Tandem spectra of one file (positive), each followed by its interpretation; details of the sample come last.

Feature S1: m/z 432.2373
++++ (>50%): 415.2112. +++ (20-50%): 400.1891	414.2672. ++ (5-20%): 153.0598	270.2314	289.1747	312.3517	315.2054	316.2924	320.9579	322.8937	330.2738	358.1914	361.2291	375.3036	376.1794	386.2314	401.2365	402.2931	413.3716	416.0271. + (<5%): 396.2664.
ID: Ion formula probably C24H34NO6+. RT = 1154 s.
Assigned peaks: 415.2112 C24H31O6+ loss of NH3; 400.1891 C23H28O6+•; 386.2314 C23H32NO4+ loss of CH2O2

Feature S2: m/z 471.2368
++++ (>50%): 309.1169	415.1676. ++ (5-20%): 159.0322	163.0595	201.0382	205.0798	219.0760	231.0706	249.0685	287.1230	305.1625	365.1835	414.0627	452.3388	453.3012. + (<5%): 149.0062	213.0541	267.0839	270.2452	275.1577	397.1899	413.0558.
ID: The ion is C27H35O7+. A better scan would help confirm this. Some main peaks are unassigned, so the spectrum may be mixed. RT = 1164 s

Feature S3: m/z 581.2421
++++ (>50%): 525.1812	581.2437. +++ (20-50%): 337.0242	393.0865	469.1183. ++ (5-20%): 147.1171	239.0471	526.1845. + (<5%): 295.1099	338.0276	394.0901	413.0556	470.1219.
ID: Mass differences fit C4H8 to 525.1812. By mass alone: 147.1171 C11H15+. Formula: undetermined. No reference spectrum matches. RT = 1162 s

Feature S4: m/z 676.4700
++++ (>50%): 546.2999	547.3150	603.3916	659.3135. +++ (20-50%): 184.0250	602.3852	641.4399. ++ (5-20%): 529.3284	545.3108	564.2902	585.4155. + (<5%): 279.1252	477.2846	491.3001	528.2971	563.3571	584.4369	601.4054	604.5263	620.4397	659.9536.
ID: Ion formula probably C39H64NO8+. The selected precursor is its M+2 isotope peak. RT = 1160 s

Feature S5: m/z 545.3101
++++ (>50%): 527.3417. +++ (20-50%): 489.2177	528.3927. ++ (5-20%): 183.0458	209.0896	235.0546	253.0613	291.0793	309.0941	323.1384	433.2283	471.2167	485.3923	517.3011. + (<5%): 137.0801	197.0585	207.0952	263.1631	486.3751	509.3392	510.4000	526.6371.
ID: Ion formula probably C31H45O8+. This ion alone may not settle the call. Some main peaks are unassigned, so the spectrum may be mixed. RT = 1163 s

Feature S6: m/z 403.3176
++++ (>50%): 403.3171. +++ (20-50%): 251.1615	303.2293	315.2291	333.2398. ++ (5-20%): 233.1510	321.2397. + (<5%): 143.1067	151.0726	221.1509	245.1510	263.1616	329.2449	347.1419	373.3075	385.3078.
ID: By mass alone: 143.1067 C8H15O2+. Ranked ion formulas (unconfirmed): C24H44NaO3+ 0.08. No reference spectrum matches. RT = 1155 s

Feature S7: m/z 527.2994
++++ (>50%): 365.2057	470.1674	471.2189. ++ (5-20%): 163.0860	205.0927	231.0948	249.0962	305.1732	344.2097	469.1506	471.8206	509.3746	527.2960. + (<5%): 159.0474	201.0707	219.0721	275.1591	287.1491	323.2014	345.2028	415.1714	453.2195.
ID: Ion formula probably C31H43O7+. A better scan would help confirm this. Some main peaks are unassigned, so the spectrum may be mixed. RT = 1161 s

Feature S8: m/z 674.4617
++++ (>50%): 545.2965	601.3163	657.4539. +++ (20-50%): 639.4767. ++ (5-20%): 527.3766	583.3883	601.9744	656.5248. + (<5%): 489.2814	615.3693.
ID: Ion formula probably C39H64NO8+. A better scan would help confirm this. RT = 1155 s

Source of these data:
Sample origin: Homo sapiens
MS platform: LTQ Orbitrap Velos
Preparation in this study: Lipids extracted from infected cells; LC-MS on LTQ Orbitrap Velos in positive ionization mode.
Treatment: icSARS-CoV infection
Method: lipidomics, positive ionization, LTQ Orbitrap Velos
Strain: 2B4
Material: cells
Dose: MOI 5
Time: 48 h post-infection
Study: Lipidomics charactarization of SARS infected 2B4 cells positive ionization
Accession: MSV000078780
